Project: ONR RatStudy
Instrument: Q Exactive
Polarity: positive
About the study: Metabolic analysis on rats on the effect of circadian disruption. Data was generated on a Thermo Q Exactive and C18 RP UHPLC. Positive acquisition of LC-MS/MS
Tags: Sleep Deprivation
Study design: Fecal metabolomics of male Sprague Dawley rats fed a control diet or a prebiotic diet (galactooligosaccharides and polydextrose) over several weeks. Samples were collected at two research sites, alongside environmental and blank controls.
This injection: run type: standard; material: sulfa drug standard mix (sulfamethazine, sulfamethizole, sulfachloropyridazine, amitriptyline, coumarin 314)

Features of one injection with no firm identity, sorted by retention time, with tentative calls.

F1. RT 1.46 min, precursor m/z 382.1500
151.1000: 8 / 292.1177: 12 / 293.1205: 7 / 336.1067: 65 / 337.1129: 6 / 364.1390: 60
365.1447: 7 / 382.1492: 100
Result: Ion C18H24NO8+, likely [M+H]+ of C18H23NO8; structure open.
Annotated peaks: 151.1000: C9H13NO+•; 292.1177: C15H18NO5+ (C3H6O3 lost); 336.1067: C16H18NO7+ (C2H6O lost); 364.1390: C18H22NO7+ (H2O lost); 382.1492: precursor

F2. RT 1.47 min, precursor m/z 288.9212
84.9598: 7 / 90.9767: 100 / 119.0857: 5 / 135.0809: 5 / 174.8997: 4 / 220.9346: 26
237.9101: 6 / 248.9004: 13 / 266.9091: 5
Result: Reads as inorganic or metal-containing ion.

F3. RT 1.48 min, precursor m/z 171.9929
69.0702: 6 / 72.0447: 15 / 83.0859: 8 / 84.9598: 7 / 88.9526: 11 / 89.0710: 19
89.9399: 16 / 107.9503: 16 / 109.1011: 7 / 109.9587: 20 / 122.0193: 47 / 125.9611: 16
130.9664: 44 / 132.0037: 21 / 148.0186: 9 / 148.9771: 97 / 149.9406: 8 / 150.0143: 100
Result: Reads as inorganic or metal-containing ion.

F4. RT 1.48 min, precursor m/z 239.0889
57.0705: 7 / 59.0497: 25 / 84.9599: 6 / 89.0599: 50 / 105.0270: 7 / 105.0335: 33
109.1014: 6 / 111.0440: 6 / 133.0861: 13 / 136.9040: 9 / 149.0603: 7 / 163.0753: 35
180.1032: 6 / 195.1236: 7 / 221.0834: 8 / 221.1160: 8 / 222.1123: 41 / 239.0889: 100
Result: Tentatively Lactone G (AA-DEG), O=C1CCCCC(=O)OCCOCCO1 (C10H16O5, [M+Na]+). This ion alone may not settle the call.
Annotated peaks: 57.0705: C4H9+; 59.0497: C3H7O+; 89.0599: C4H9O2+; 105.0335: C7H5O+; 109.1014: C8H13+; 111.0440: C6H7O2+; 133.0861: C6H13O3+; 149.0603: C9H9O2+ (CH7NaO3 lost); 163.0753: C10H11O2+ (H5NaO3 lost); 239.0889: precursor

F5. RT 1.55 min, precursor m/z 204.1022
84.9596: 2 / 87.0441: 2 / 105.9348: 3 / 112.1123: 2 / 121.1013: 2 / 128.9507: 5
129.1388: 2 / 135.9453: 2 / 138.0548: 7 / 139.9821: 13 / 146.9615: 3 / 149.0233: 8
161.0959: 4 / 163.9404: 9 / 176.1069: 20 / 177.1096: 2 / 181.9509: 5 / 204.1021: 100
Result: Tentative composition C12H14NO2+.

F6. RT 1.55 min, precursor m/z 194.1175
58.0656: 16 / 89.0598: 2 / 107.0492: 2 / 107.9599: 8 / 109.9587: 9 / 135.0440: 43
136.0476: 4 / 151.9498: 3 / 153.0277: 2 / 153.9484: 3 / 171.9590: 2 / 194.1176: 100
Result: Ion C11H16NO2+, likely [M+H]+ of C11H15NO2; structure open. Class: Benzene and substituted derivatives.
Annotated peaks: 58.0656: C3H8N+; 107.0492: C7H7O+ (C4H9NO lost); 135.0440: C8H7O2+ (C3H9N lost); 194.1176: precursor

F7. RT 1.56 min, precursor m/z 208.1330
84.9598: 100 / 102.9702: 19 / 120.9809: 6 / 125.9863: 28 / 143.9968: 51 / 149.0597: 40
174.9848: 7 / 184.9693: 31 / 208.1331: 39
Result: Tentative composition C12H18NO2+. Some main peaks are unassigned, so the spectrum may be mixed.

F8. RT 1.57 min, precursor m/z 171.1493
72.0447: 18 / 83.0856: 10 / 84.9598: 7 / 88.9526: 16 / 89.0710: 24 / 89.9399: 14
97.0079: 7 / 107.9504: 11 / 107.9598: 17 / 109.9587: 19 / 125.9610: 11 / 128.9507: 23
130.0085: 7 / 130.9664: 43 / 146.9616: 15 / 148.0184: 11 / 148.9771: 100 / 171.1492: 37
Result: Tentative composition C9H19N2O+. Some main peaks are unassigned, so the spectrum may be mixed.

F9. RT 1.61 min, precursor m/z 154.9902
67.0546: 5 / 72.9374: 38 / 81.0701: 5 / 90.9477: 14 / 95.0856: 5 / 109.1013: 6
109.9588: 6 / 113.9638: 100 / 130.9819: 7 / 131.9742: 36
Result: Reads as inorganic or metal-containing ion.

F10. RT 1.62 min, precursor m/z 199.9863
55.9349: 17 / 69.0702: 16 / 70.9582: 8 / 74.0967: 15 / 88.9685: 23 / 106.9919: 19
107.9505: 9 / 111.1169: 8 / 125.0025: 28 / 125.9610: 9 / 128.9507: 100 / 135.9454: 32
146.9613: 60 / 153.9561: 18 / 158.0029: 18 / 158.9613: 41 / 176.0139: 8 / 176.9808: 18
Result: Reads as inorganic or metal-containing ion.

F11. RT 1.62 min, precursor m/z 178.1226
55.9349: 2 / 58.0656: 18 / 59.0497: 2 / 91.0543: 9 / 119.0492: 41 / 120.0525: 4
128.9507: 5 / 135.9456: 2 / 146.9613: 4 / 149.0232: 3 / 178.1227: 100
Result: Tentatively trimethyl(phenacyl)azanium, C[N+](C)(C)CC(=O)c1ccccc1 or a related isomer (C11H16NO, [M]+).
Possible structures for C11H16NO [M]+ (probability): 0.37 trimethyl(phenacyl)azanium, C[N+](C)(C)CC(=O)c1ccccc1; 0.63 other
Annotated peaks: 58.0656: C3H8N+; 59.0497: C3H7O+; 91.0543: C7H7+ (C4H9NO lost); 119.0492: C8H7O+ (C3H9N lost); 178.1227: precursor

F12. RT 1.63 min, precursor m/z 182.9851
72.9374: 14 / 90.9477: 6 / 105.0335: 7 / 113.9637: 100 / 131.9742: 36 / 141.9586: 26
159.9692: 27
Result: Reads as inorganic or metal-containing ion.

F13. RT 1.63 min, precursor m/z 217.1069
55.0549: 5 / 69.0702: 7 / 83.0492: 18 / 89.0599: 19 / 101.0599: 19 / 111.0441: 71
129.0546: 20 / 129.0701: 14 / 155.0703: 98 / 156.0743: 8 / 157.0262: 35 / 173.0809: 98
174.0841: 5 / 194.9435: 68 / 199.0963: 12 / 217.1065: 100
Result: Tentatively Lactone G (AA-DEG), O=C1CCCCC(=O)OCCOCCO1 (C10H16O5, [M+H]+). A better scan would help confirm this.
Possible structures for C10H16O5 [M+H]+ (probability): 0.58 Lactone G (AA-DEG), O=C1CCCCC(=O)OCCOCCO1; 0.42 other
Annotated peaks: 55.0549: C4H7+; 69.0702: C5H9+; 83.0492: C5H7O+; 89.0599: C4H9O2+; 101.0599: C5H9O2+; 111.0441: C6H7O2+; 129.0546: C6H9O3+ (C4H8O2 lost); 155.0703: C8H11O3+ (C2H6O2 lost); 173.0809: C8H13O4+ (C2H4O lost); 199.0963: C10H15O4+ (H2O lost); 217.1065: precursor

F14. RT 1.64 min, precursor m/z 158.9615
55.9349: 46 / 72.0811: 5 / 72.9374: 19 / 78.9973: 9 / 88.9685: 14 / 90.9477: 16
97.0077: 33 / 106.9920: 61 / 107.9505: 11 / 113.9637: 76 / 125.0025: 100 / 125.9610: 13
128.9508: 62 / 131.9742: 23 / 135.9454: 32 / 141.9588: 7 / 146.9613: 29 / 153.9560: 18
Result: Reads as inorganic or metal-containing ion.

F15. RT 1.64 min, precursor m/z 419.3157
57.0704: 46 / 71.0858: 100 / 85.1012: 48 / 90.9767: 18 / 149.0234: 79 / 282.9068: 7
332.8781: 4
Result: Ion C26H43O4+, likely [M+H]+ of C26H42O4; structure open. Class: Benzene and substituted derivatives.
Possible structures for C26H42O4 [M+H]+ (probability): 0.30 Diisononyl phthalate, CC(C)CCCCCCOC(=O)c1ccccc1C(=O)OCCCCCCC(C)C; 0.05 Bis(3,5,5-trimethylhexyl) phthalate, CC(CCOC(=O)c1ccccc1C(=O)OCCC(C)CC(C)(C)C)CC(C)(C)C; 0.03 bis(2,4-dimethylheptyl) benzene-1,2-dicarboxylate, CCCC(C)CC(C)COC(=O)c1ccccc1C(=O)OCC(C)CC(C)CCC; 0.62 other
Annotated peaks: 57.0704: C4H9+; 71.0858: C5H11+; 85.1012: C6H13+; 149.0234: C8H5O3+
